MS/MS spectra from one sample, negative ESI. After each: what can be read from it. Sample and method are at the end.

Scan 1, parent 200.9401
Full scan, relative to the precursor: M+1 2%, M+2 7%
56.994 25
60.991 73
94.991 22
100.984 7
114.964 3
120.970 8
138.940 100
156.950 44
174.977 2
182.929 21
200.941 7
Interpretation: Neutral losses: H2O to 182.929, CO2 to 156.950. Elutes at 1116 s. Energy setting: 35.

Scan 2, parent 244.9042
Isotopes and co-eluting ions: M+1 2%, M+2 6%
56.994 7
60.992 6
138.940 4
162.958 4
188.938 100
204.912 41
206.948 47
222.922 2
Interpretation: Likely inorganic or metal-containing ion. Confidence 0.80. Elutes at 1112 s. Energy setting: 35.

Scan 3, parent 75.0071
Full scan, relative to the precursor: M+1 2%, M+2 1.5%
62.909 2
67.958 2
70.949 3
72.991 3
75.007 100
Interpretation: Likely inorganic or metal-containing ion. Confidence 0.65. Elutes at 1321 s. Energy setting: 35.

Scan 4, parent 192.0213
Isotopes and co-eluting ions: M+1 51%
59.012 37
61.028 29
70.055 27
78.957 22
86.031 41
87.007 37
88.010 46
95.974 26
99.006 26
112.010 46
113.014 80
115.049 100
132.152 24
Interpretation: Best ion formula, uncertain: C6H7O7-. The selected precursor is its M+1 isotope peak. Elutes at 556 s. Energy setting: 35.

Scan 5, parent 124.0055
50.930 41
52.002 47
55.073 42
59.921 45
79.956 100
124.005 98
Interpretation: Likely inorganic or metal-containing ion. Confidence 0.65. The spectrum may be mixed. Elutes at 1539 s. Energy setting: 35.

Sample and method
Organism: Mus musculus
Instrument: Thermo Q Exactive Orbitrap
Study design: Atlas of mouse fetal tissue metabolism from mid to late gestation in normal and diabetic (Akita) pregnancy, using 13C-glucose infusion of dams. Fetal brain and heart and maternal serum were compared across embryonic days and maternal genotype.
Genotype: wild type dam
Treatment: 13C-glucose infusion of dam for 3 hours
Health: normal pregnancy (euglycemic)
Time: embryonic day 18
Material: fetal brain
Project: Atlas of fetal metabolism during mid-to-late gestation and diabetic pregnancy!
